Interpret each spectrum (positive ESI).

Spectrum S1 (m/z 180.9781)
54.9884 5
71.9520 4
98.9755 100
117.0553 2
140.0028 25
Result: Reads as inorganic or metal-containing ion. Elutes at 0.1 min.

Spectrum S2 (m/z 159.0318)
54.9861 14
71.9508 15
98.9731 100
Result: Reads as inorganic or metal-containing ion. Elutes at 0.1 min.

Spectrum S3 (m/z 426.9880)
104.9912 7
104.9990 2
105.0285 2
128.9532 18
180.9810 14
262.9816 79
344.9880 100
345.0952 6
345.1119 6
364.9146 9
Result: Reads as inorganic or metal-containing ion. Elutes at 0.5 min.

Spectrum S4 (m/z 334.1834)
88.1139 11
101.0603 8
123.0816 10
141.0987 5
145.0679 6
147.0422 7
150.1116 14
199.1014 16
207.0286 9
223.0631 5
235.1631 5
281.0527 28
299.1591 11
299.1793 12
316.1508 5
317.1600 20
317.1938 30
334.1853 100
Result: Low-mass fragments fit 150.1116 C6H16NO3+, 101.0603 C5H9O2+. Elutes at 0.5 min.

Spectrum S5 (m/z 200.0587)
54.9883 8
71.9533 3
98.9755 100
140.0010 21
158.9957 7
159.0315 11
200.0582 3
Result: Probably not a sample metabolite as such: calcium adduct ion, CaC7H14NO3+. Elutes at 1.5 min.

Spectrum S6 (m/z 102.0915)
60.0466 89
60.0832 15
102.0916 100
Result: Best ion formula, uncertain: C5H12NO+. Elutes at 1.7 min.

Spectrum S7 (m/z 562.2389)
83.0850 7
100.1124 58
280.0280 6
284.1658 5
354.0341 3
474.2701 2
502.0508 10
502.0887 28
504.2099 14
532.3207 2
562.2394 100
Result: Low-mass fragments fit 100.1124 C6H14N+, 83.0850 C6H11+. Elutes at 2.1 min.

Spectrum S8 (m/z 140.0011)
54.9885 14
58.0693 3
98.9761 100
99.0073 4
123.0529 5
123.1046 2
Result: Reads as inorganic or metal-containing ion. Elutes at 2.3 min.

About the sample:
Material: lipid standards
Run type: standard
Method: QTOF positive mode
Study: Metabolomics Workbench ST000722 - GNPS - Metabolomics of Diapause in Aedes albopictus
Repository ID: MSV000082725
